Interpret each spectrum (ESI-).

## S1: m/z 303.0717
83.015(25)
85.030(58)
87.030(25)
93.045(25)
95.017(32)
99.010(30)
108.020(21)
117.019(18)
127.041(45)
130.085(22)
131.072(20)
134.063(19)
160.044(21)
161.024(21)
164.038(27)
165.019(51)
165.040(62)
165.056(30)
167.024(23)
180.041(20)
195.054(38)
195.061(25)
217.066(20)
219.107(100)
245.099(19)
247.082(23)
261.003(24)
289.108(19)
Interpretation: Best ion formula, uncertain: C12H15O9-. This scan alone may not settle the call. Some main peaks are unassigned, so the spectrum may be mixed. RT 118 s. CE 15.

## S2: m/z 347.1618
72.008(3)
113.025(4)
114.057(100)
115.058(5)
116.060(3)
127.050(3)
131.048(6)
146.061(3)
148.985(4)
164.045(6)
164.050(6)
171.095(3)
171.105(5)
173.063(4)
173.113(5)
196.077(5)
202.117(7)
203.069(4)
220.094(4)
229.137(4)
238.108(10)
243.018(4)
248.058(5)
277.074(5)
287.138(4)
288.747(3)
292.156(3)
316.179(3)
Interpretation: C18H23N2O5-; most likely C18H24N2O5 as [M-H]-. No structure assigned. RT 156 s. CE 15.
Chance of each structure for C18H24N2O5 [M-H]-: Enalaprilat, CC(NC(CCc1ccccc1)C(=O)O)C(=O)N1CCCC1C(=O)O, p=0.32; other, p=0.68
Peak assignments: 114.057: C5H8NO2-; 196.077: C13H10NO-; 238.108: C12H16NO4-; 248.058: C12H10NO5- loss of C6H13N

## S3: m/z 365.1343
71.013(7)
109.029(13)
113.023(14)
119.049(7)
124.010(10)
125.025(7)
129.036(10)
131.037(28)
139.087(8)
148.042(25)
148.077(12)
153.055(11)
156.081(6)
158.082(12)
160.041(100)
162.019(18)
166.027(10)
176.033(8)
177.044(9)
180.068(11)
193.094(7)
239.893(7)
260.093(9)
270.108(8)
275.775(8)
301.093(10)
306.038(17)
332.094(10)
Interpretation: Tentatively Tryptophan 2-C-mannoside, NC(Cc1c(C2OC(CO)C(O)C(O)C2O)[nH]c2ccccc12)C(=O)O or a related isomer (C17H22N2O7, [M-H]-). This scan alone may not settle the call. RT 113 s. CE 15.
Chance of each structure for C17H22N2O7 [M-H]-: Tryptophan 2-C-mannoside, NC(Cc1c(C2OC(CO)C(O)C(O)C2O)[nH]c2ccccc12)C(=O)O, p=0.35; O=C(O)C1Cc2c([nH]c3ccccc23)C(C(O)C(O)C(O)C(O)CO)N1, p=0.12; other, p=0.53
Peak assignments: 71.013: C3H3O2-; 109.029: C6H5O2-; 119.049: C8H7O-; 125.025: C6H5O3-; 129.036: C9H5O-; 139.087: C7H11N2O-; 148.042: C8H6NO2-; 148.077: C9H10NO-; 153.055: C8H9O3-; 156.081: C11H10N-; 158.082: C7H12NO3-; 160.041: C9H6NO2-; 260.093: C14H14NO4-

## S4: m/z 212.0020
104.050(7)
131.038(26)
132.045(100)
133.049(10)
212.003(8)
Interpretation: [M-H]- of C8H7NO4S; best candidate, uncertain: Indoxyl sulfate, O=S(=O)(O)Oc1c[nH]c2ccccc12. RT 151 s. CE 15.
Chance of each structure for C8H7NO4S [M-H]-: Indoxyl sulfate, O=S(=O)(O)Oc1c[nH]c2ccccc12, p=0.56; other, p=0.44
Peak assignments: 104.050: C7H6N-; 132.045: C8H6NO- loss of SO3; 212.003: precursor

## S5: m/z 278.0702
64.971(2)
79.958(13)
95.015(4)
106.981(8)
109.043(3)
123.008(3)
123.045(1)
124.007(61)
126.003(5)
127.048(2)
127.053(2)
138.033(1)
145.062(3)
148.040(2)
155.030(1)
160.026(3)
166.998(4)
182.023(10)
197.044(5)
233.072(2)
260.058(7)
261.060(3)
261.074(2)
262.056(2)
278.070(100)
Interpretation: C10H16NO6S-; most likely C10H17NO6S as [M-H]-. No structure assigned. RT 117 s. CE 15.
Peak assignments: 106.981: C2H3O3S-; 124.007: C2H6NO3S-; 126.003: C5H4NOS-; 160.026: C5H6NO5-; 197.044: C9H9O5- loss of CH7NOS; 260.058: C10H14NO5S- loss of H2O; 278.070: precursor

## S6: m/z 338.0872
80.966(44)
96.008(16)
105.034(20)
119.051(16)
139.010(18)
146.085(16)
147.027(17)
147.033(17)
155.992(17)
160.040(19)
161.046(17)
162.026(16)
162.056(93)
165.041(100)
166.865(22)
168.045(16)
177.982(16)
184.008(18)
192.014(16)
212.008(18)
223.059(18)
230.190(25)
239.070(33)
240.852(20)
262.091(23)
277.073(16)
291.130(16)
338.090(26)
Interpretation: Best ion formula, uncertain: C15H16NO8-. This scan alone may not settle the call. RT 113 s. CE 15.

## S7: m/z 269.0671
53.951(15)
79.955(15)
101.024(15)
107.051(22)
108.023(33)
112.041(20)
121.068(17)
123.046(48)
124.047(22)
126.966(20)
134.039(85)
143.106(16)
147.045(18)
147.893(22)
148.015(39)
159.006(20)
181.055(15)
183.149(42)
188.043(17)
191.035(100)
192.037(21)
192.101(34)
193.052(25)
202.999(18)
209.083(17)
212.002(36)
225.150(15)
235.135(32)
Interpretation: Best ion formula, uncertain: C12H13O7-. Some main peaks are unassigned, so the spectrum may be mixed. RT 138 s. CE 15.

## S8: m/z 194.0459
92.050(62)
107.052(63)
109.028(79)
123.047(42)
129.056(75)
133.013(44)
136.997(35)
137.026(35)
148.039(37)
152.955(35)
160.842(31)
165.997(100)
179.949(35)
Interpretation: Ion formula C9H8NO4-; adduct and structure open. This scan alone may not settle the call. Some main peaks are unassigned, so the spectrum may be mixed. RT 127 s. CE 15.

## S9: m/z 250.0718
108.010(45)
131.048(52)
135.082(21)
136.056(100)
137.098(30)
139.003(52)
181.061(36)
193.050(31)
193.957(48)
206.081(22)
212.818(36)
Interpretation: Best ion formula, uncertain: C12H12NO5-. This scan alone may not settle the call. Some main peaks are unassigned, so the spectrum may be mixed. RT 155 s. CE 15.

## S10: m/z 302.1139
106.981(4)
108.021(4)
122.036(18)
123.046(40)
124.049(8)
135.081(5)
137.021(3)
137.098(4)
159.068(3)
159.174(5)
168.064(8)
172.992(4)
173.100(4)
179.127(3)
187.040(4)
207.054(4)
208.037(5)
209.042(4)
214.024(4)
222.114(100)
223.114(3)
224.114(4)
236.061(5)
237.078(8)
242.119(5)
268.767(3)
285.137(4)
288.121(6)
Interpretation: Ion formula C15H16N3O4-; adduct and structure open. This scan alone may not settle the call. RT 155 s. CE 15.

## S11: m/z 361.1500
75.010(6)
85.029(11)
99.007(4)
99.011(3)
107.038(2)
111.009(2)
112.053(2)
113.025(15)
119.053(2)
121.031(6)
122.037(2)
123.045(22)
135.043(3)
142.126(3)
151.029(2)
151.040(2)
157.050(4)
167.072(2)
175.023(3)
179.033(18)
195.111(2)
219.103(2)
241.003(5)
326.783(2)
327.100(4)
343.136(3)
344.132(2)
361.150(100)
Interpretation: Best ion formula, uncertain: C16H25O9-. RT 126 s. CE 15.
Peak assignments: 75.010: C2H3O3-; 85.029: C4H5O2-; 111.009: C5H3O3-; 113.025: C5H5O3-; 121.031: C7H5O2-; 123.045: C7H7O2-; 151.040: C8H7O3-; 157.050: C7H9O4-; 167.072: C9H11O3-; 219.103: C13H15O3-; 361.150: precursor

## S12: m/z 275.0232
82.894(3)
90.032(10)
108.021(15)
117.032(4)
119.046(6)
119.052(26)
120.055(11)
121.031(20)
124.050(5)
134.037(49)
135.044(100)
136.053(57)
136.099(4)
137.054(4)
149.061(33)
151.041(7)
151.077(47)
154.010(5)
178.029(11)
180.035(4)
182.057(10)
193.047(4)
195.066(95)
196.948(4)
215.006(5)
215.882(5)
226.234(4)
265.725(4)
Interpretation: Tentatively Dihydro-ferulic acid sulfate, COc1cc(CCC(=O)O)ccc1OS(=O)(=O)O or a related isomer (C10H12O7S, [M-H]-). Likely class: Phenylpropanoic acids. RT 141 s. CE 15.
Chance of each structure for C10H12O7S [M-H]-: Dihydro-ferulic acid sulfate, COc1cc(CCC(=O)O)ccc1OS(=O)(=O)O, p=0.23; COc1ccc(CCC(=O)O)cc1OS(=O)(=O)O, p=0.09; other, p=0.68
Peak assignments: 119.052: C8H7O-; 121.031: C7H5O2-; 135.044: C8H7O2-; 149.061: C9H9O2-; 151.041: C8H7O3-; 151.077: C9H11O2-; 195.066: C10H11O4- loss of SO3

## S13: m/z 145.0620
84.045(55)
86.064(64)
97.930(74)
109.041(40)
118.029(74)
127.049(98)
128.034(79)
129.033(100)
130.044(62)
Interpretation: C5H9N2O3-; most likely C5H10N2O3 as [M-H]-. No structure assigned. Some main peaks are unassigned, so the spectrum may be mixed. RT 147 s. CE 15.

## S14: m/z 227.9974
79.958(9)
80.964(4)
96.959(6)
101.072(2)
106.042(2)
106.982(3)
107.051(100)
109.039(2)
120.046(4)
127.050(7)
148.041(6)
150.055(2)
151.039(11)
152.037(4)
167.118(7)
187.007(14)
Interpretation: Best ion formula, uncertain: C8H6NO5S-. Some main peaks are unassigned, so the spectrum may be mixed. RT 126 s. CE 15.

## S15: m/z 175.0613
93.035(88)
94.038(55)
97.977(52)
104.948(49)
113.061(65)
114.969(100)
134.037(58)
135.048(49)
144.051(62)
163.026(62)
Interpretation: Best ion formula, uncertain: C7H11O5-. This scan alone may not settle the call. Some main peaks are unassigned, so the spectrum may be mixed. The spectrum may be mixed. RT 139 s. CE 15.

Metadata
Instrument: Waters SYNAPT G2-S
